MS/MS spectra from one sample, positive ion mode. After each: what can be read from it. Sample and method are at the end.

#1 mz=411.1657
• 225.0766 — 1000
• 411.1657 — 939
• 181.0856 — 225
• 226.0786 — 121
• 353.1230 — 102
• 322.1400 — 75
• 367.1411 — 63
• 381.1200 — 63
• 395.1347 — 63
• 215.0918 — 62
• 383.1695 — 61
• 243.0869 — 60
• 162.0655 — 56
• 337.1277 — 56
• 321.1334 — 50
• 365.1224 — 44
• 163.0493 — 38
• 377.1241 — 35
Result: Candidate ion formulas, none certain: C21H23N4O5+ (94% of fragment height). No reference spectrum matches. tR 5.2 min.

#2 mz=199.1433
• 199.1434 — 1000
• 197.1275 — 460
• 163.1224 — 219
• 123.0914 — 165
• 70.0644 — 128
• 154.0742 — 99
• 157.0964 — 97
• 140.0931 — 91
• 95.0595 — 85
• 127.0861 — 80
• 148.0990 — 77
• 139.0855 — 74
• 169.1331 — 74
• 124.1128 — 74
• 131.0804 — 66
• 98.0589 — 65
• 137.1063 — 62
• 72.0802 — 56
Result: C10H19N2O2+; most likely C10H18N2O2 as [M+H]+. No structure assigned. tR 2.0 min.
Fragment ions: 70.0644 C4H8N+ | 72.0802 C4H10N+ | 95.0595 C5H7N2+ | 98.0589 C5H8NO+ | 123.0914 C7H11N2+ (loss of C3H8O2) | 127.0861 C6H11N2O+ (loss of C4H8O) | 131.0804 C5H11N2O2+ (loss of C5H8) | 137.1063 C8H13N2+ (loss of C2H6O2) | 139.0855 C7H11N2O+ (loss of C3H8O) | 148.0990 C9H12N2+• | 157.0964 C7H13N2O2+ (loss of C3H6) | 163.1224 C10H15N2+ (loss of 2 H2O) | 169.1331 C9H17N2O+ (loss of CH2O) | 199.1434 C10H19N2O2+ precursor
Chance of each structure for C10H18N2O2 [M+H]+: Cc1c(C(C)C)n(O)c(C(C)C)[n+]1[O-], p=0.06 | CC1CC(=NO)C(C(C)C)CC1=NO, p=0.04 | something else, p=0.90

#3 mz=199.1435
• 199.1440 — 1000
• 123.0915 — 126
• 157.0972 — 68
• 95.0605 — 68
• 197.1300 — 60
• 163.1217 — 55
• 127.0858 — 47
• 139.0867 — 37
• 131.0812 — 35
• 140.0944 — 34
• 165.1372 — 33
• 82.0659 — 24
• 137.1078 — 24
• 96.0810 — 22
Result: C10H19N2O2+; most likely C10H18N2O2 as [M+H]+. No structure assigned. tR 3.1 min.
Fragment ions: 95.0605 C5H7N2+ | 96.0810 C6H10N+ | 123.0915 C7H11N2+ (loss of C3H8O2) | 127.0858 C6H11N2O+ (loss of C4H8O) | 131.0812 C5H11N2O2+ (loss of C5H8) | 137.1078 C8H13N2+ (loss of C2H6O2) | 139.0867 C7H11N2O+ (loss of C3H8O) | 157.0972 C7H13N2O2+ (loss of C3H6) | 163.1217 C10H15N2+ (loss of 2 H2O) | 199.1440 C10H19N2O2+ precursor
Chance of each structure for C10H18N2O2 [M+H]+: Cc1c(C(C)C)n(O)c(C(C)C)[n+]1[O-], p=0.07 | CC1CC(=NO)C(C(C)C)CC1=NO, p=0.04 | something else, p=0.89

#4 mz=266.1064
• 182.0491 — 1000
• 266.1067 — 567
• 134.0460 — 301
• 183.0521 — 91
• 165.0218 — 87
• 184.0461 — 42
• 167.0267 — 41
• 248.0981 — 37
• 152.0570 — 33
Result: Likely CSc1nc(NCC=C(C)CO)c2[nH]cnc2n1 (C11H15N5OS, [M+H]+). Class: Imidazopyrimidines. tR 5.0 min.
Fragment ions: 134.0460 C5H4N5+ | 165.0218 C6H5N4S+ from *c1nc(SC)nc2nc[nH]c12 | 167.0267 C7H7N2OS+ (loss of C4H9N3) | 182.0491 C6H8N5S+ from *Nc1nc(SC)nc2nc[nH]c12 | 266.1067 C11H16N5OS+ precursor
Chance of each structure for C11H15N5OS [M+H]+: CSc1nc(NCC=C(C)CO)c2[nH]cnc2n1, p=0.73 | something else, p=0.27

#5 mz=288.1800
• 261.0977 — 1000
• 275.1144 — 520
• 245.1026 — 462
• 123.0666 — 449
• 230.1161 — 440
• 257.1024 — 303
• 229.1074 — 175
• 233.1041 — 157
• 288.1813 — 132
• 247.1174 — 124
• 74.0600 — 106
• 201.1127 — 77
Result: Ion formula probably C14H26NO5+. This ion alone may not settle the call. Some main peaks are unassigned, so the spectrum may be mixed. tR 4.7 min.

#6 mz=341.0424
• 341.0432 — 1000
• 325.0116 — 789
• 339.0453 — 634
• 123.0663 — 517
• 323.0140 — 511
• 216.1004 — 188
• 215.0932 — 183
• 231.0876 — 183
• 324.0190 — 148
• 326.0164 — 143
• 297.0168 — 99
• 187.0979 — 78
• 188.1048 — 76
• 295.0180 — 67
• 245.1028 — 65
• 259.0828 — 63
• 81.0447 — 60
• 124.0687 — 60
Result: Fragments with one fitting formula: 123.0663 C5H7N4+, 81.0447 C4H5N2+. No formula scored well. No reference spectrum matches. tR 5.3 min.

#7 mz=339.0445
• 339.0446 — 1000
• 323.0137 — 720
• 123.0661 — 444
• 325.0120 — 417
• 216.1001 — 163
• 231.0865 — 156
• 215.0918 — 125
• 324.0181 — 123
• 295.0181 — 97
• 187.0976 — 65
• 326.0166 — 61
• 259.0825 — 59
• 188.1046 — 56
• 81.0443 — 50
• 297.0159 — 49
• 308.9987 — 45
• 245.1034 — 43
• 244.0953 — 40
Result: Likely Brodimoprim, COc1cc(Cc2cnc(N)nc2N)cc(OC)c1Br (C13H15BrN4O2, [M+H]+). Class: Phenol ethers. tR 5.3 min.
Fragment ions: 81.0443 C4H5N2+ | 123.0661 C5H7N4+ from *Cc1cnc(N)nc1N | 187.0976 C10H11N4+ | 215.0918 C11H11N4O+ | 216.1001 C11H12N4O+• | 231.0865 C11H11N4O2+ | 245.1034 C12H13N4O2+ (loss of CH3Br) | 295.0181 C11H12BrN4O+ (loss of C2H4O) | 308.9987 C11H10BrN4O2+ (loss of C2H6) | 323.0137 C12H12BrN4O2+ (loss of CH4) | 339.0446 C13H16BrN4O2+ precursor
Chance of each structure for C13H15BrN4O2 [M+H]+: Brodimoprim, COc1cc(Cc2cnc(N)nc2N)cc(OC)c1Br, p=0.78 | COc1cc(Cc2cnc(N)nc2N)cc(Br)c1OC, p=0.12 | something else, p=0.10

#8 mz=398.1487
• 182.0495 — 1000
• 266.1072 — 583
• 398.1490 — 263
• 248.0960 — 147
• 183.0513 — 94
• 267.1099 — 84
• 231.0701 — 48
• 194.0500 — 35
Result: Tentatively 2-Methylthioribosyl-trans-zeatin, CSc1nc(NCC=C(C)CO)c2ncn(C3OC(CO)C(O)C3O)c2n1 (C16H23N5O5S, [M+H]+). tR 5.5 min.
Fragment ions: 182.0495 C6H8N5S+ | 231.0701 C11H11N4S+ | 248.0960 C11H14N5S+ | 266.1072 C11H16N5OS+ | 398.1490 C16H24N5O5S+ precursor
Chance of each structure for C16H23N5O5S [M+H]+: 2-Methylthioribosyl-trans-zeatin, CSc1nc(NCC=C(C)CO)c2ncn(C3OC(CO)C(O)C3O)c2n1, p=0.69 | something else, p=0.31

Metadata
Sample origin: Burkholderia cenocepacia
MS platform: impact II
Sample: extract: ethyl acetate; strain: K56-2; method: positive mode, impact II; genotype: hmgA mutant (pyomelanin-producing); medium: M9 minimal medium
Data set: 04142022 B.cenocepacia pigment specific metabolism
